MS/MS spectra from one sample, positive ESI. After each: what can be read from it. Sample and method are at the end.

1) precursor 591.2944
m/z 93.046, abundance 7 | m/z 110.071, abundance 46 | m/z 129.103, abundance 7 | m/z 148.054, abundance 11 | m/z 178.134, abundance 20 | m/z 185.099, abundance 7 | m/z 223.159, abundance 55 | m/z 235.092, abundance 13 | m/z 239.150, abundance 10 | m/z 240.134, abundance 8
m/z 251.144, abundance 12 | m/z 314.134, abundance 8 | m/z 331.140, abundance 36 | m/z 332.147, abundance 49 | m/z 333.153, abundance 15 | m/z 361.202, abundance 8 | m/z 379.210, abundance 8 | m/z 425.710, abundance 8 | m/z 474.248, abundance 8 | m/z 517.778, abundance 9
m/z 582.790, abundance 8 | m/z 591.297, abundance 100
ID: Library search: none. No formula scored well. Low-mass fragments fit 129.103 C6H13N2O+. Retention time: 1.6 min.

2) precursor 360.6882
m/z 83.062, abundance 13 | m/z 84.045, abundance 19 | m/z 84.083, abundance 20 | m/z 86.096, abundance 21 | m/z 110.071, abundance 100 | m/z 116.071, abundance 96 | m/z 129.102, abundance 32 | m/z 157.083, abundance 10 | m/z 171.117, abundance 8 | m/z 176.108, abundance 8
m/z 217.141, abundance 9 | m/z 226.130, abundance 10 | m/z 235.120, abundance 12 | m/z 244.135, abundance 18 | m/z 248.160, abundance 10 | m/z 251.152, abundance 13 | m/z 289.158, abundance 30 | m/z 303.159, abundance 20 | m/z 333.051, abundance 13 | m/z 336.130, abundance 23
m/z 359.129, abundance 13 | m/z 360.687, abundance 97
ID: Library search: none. No formula scored well. Low-mass fragments fit 116.071 C5H10NO2+, 86.096 C5H12N+, 84.045 C4H6NO+. Commonly read as 86.096 (leucine or isoleucine immonium), 84.045 (glutamate or glutamine fragment), though other structures fit. Retention time: 1.6 min.

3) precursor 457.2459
m/z 98.060, abundance 2 | m/z 107.050, abundance 7, annotation C7H7O+ | m/z 113.072, abundance 2 | m/z 136.077, abundance 20, annotation C8H10NO+ | m/z 154.074, abundance 6 | m/z 155.081, abundance 9, annotation C7H11N2O2+ | m/z 197.130, abundance 46, annotation C10H17N2O2+ | m/z 198.132, abundance 4 | m/z 233.134, abundance 2 | m/z 261.125, abundance 100
m/z 262.129, abundance 14 | m/z 360.688, abundance 11 | m/z 361.191, abundance 4, annotation C23H25N2O2+ loss of CH8N2O3
ID: [M+H]+ of C24H32N4O5; a weak lead is Mabetailiamide, CC(C)C1NC(=O)C2CCCN2C(=O)C(Cc2ccc(O)cc2)NC(=O)C2CCCN2C1=O or something close to it. Class: Carboxylic acids and derivatives. Estimated probability 0.54. Retention time: 1.7 min.
Structure candidates for C24H32N4O5 [M+H]+, most likely first: Mabetailiamide, CC(C)C1NC(=O)C2CCCN2C(=O)C(Cc2ccc(O)cc2)NC(=O)C2CCCN2C1=O (0.54); none of these (0.46)

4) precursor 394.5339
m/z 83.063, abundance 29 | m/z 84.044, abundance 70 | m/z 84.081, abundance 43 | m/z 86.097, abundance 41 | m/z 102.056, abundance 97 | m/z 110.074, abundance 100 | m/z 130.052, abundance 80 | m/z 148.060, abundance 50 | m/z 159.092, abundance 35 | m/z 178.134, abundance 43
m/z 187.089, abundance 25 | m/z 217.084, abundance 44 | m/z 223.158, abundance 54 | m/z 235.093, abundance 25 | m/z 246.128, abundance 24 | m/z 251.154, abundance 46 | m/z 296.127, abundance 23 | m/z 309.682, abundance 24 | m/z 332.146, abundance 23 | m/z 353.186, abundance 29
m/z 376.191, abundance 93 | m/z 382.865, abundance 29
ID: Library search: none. No formula scored well. Low-mass fragments fit 102.056 C4H8NO2+, 86.097 C5H12N+, 84.081 C5H10N+. Commonly read as 86.097 (leucine or isoleucine immonium), 84.081 (lysine or pipecolate immonium), though other structures fit. Retention time: 1.6 min.

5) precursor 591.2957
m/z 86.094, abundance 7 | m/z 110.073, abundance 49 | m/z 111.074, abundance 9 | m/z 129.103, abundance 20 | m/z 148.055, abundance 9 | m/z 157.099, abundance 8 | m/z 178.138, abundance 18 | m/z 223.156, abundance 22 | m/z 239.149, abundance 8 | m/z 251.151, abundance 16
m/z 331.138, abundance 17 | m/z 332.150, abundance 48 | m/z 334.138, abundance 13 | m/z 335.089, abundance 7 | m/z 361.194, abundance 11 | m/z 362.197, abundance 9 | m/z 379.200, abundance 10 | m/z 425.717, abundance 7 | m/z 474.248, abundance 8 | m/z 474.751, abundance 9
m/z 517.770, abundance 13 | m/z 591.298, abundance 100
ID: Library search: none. No formula scored well. Retention time: 1.6 min.

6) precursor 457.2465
m/z 107.050, abundance 4, annotation C7H7O+ | m/z 136.077, abundance 12, annotation C8H10NO+ | m/z 154.075, abundance 5 | m/z 155.083, abundance 4 | m/z 169.134, abundance 2 | m/z 197.130, abundance 56 | m/z 198.133, abundance 5 | m/z 233.132, abundance 3 | m/z 261.125, abundance 100 | m/z 262.129, abundance 15
m/z 360.689, abundance 6 | m/z 361.190, abundance 2
ID: [M+H]+ of C24H32N4O5; a weak lead is Mabetailiamide, CC(C)C1NC(=O)C2CCCN2C(=O)C(Cc2ccc(O)cc2)NC(=O)C2CCCN2C1=O or something close to it. Class: Carboxylic acids and derivatives. Estimated probability 0.60. Retention time: 1.6 min.
Structure candidates for C24H32N4O5 [M+H]+, most likely first: Mabetailiamide, CC(C)C1NC(=O)C2CCCN2C(=O)C(Cc2ccc(O)cc2)NC(=O)C2CCCN2C1=O (0.60); none of these (0.40)

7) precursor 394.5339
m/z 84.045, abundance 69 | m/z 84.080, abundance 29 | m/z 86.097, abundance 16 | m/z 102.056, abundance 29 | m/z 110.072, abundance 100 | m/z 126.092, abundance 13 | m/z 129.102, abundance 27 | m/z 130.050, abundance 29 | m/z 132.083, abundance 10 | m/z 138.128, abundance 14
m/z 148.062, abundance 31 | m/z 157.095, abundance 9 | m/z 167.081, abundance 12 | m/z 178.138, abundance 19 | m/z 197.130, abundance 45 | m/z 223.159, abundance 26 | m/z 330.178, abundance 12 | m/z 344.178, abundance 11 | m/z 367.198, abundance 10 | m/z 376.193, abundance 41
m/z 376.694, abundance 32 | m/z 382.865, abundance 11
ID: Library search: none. No formula scored well. Low-mass fragments fit 138.128 C9H16N+, 126.092 C7H12NO+, 102.056 C4H8NO2+, 86.097 C5H12N+, 84.080 C5H10N+, 84.045 C4H6NO+. Commonly read as 86.097 (leucine or isoleucine immonium), 84.080 (lysine or pipecolate immonium), 84.045 (glutamate or glutamine fragment), though other structures fit. Retention time: 1.6 min.

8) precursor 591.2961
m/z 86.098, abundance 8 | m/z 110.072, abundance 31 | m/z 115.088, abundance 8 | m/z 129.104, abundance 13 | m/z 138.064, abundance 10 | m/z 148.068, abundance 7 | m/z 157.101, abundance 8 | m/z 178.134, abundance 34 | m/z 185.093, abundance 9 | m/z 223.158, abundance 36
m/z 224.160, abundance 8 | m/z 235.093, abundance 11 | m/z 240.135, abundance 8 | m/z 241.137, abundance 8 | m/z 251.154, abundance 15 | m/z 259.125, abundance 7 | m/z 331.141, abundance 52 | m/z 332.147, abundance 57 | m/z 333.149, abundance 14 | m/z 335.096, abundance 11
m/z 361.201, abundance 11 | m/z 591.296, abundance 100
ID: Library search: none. No formula scored well. Low-mass fragments fit 115.088 C5H11N2O+. Retention time: 1.6 min.

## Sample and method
Organism listed for the study: Escherichia coli
Acquired on: maXis 4G
Study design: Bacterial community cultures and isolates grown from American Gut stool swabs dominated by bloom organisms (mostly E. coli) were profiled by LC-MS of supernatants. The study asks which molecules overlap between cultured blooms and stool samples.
Medium: tryptic soy broth
Material: culture supernatant
Extract: solid-phase extraction, methanol eluate
Data set: AMG Bloom Attack
MassIVE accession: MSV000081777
